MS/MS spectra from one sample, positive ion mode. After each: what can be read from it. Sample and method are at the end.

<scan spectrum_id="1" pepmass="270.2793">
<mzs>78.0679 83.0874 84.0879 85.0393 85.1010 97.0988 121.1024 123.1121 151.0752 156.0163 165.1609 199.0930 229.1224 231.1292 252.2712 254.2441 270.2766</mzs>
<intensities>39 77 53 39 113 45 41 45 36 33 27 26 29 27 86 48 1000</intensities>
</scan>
Fragments with one fitting formula: 85.1010 C6H13+. Elutes at 492 s.

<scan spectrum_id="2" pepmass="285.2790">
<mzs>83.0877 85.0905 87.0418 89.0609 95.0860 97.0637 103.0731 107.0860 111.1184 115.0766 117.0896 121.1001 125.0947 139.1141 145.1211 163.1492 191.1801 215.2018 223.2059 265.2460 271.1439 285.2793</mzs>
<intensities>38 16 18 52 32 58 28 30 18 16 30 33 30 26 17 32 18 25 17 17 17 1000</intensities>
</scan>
[M+H]+ of C18H36O2; a weak lead is Methyl heptadecanoate, CCCCCCCCCCCCCCCCC(=O)OC or something close to it. Elutes at 493 s.

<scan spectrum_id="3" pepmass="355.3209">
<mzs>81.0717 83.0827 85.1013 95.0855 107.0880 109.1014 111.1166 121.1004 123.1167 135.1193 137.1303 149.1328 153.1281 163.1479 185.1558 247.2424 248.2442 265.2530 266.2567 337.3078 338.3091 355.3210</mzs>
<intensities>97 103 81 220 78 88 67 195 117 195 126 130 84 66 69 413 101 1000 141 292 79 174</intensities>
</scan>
The ion is C22H43O3+. Elutes at 494 s.

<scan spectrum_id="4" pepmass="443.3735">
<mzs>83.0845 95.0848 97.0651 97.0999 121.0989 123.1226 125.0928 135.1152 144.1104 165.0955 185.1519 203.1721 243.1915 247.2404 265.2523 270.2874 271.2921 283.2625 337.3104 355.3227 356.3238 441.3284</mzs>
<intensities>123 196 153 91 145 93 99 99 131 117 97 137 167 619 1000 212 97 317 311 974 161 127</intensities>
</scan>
Fragments with one fitting formula: 95.0848 C7H11+. Elutes at 497 s.

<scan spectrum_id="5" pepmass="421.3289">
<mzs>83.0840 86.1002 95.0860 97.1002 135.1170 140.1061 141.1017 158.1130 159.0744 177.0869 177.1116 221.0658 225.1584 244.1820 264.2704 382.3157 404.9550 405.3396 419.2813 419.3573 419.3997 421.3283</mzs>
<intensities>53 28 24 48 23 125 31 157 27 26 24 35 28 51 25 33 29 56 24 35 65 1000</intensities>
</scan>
The ion is C24H46NaO4+. Another ion of the same compound would help confirm this. Elutes at 498 s.

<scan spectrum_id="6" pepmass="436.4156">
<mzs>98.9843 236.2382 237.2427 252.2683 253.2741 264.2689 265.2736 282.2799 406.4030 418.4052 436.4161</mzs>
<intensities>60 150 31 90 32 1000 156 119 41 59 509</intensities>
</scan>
Best ion formula, uncertain: C28H54NO2+. A better scan would help confirm this. (p = 0.76). Elutes at 500 s.
Peaks: 436.4161: precursor; 406.4030: C27H52NO+ (CH2O lost); 264.2689: C18H34N+; 252.2683: C17H34N+

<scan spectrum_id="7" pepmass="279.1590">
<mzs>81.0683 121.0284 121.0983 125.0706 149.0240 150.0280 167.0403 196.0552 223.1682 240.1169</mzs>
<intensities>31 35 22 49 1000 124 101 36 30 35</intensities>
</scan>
The ion is C16H23O4+. A better scan would help confirm this. Elutes at 503 s.

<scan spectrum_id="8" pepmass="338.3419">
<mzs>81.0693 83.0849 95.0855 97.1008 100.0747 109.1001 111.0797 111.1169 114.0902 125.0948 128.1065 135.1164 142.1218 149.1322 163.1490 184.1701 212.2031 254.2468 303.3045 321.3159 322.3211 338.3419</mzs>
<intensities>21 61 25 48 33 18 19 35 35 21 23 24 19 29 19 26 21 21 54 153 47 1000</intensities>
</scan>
A weak lead: FA 22:1 amide, C22H43NO, [M+H]+. (p = 0.50). Elutes at 505 s.
Peaks: 338.3419: precursor; 303.3045: C22H39+ (H2O + NH3 lost); 254.2468: C16H32NO+ (C6H12 lost); 149.1322: C11H17+; 142.1218: C8H16NO+; 135.1164: C10H15+; 128.1065: C7H14NO+; 125.0948: C8H13O+; 114.0902: C6H12NO+; 111.1169: C8H15+; 111.0797: C7H11O+; 109.1001: C8H13+; 100.0747: C5H10NO+; 97.1008: C7H13+; 95.0855: C7H11+; 83.0849: C6H11+; 81.0693: C6H9+

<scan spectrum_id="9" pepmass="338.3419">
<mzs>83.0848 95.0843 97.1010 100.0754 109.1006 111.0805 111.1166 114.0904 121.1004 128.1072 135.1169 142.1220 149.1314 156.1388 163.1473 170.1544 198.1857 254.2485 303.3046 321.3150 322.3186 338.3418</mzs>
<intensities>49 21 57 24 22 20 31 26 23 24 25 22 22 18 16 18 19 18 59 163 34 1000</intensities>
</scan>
A weak lead: FA 22:1 amide, C22H43NO, [M+H]+. (p = 0.51). Elutes at 506 s.
Peaks: 338.3418: precursor; 321.3150: C22H41O+ (NH3 lost); 303.3046: C22H39+ (H2O + NH3 lost); 170.1544: C10H20NO+; 163.1473: C12H19+; 156.1388: C9H18NO+; 149.1314: C11H17+; 142.1220: C8H16NO+; 135.1169: C10H15+; 128.1072: C7H14NO+; 121.1004: C9H13+; 114.0904: C6H12NO+; 111.1166: C8H15+; 111.0805: C7H11O+; 109.1006: C8H13+; 100.0754: C5H10NO+; 97.1010: C7H13+; 95.0843: C7H11+; 83.0848: C6H11+

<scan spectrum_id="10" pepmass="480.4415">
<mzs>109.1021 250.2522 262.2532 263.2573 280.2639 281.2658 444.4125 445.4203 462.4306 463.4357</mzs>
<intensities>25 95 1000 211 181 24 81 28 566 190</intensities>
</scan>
Likely the lipid Cer 30:2;O2 (C30H57NO3, [M+H]+). (p = 0.70). Elutes at 506 s.
Peaks: 462.4306: C30H56NO2+ (H2O lost); 262.2532: C18H32N+; 250.2522: C17H32N+

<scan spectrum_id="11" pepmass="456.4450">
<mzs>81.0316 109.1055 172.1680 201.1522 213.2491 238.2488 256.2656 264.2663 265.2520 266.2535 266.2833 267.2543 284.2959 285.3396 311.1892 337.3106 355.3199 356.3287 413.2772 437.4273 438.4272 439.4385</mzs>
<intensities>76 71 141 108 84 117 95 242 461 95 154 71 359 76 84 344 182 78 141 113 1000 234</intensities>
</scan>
No confident match or formula. Elutes at 508 s.

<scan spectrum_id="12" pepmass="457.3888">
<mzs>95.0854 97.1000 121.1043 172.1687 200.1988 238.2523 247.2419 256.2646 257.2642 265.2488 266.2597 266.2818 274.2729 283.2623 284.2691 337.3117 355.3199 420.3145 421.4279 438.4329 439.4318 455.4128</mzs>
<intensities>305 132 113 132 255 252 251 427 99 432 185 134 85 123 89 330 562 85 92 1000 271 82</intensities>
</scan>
Best ion formula, uncertain: C27H53O5+. A better scan would help confirm this. Some main peaks are unassigned, so the spectrum may be mixed. Elutes at 509 s.

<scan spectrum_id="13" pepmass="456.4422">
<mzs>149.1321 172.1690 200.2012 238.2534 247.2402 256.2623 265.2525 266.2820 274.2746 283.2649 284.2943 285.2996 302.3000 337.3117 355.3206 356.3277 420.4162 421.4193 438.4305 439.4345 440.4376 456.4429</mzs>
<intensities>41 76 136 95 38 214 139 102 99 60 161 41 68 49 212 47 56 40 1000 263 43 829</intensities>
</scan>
Formula candidates: C28H58NO3+ (44% of fragment height). The first would be C28H57NO3 as [M+H]+. Assuming C28H58NO3+: assigned ions: 438.4305 C28H56NO2+, 355.3206 C22H43O3+, 284.2943 C18H38NO+, 256.2623 C16H34NO+, 200.2012 C12H26NO+, 172.1690 C10H22NO+, 149.1321 C11H17+. Losses from the precursor: H2O to 438.4305. Elutes at 510 s.

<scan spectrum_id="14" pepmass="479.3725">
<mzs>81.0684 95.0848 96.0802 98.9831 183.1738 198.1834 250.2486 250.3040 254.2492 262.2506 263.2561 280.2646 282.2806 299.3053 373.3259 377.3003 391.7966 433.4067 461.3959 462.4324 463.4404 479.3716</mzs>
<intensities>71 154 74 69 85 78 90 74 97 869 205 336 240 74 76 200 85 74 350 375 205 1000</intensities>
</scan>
Best ion formula, uncertain: C29H51O5+. A better scan would help confirm this. Some main peaks are unassigned, so the spectrum may be mixed. Elutes at 510 s.

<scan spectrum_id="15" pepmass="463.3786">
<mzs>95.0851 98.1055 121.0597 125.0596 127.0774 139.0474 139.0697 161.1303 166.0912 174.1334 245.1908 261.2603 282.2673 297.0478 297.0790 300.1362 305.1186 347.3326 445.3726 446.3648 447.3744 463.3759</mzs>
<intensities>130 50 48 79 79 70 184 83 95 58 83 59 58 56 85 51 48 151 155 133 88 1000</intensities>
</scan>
The ion is C29H51O4+. A better scan would help confirm this. Elutes at 512 s.

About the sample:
Source: Homo sapiens
MS platform: maXis
Study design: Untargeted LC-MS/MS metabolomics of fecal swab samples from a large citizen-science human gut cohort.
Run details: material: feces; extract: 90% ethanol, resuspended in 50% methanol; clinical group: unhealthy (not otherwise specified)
Dataset: AmericanGut3K dataset
Keywords: Fecal
MassIVE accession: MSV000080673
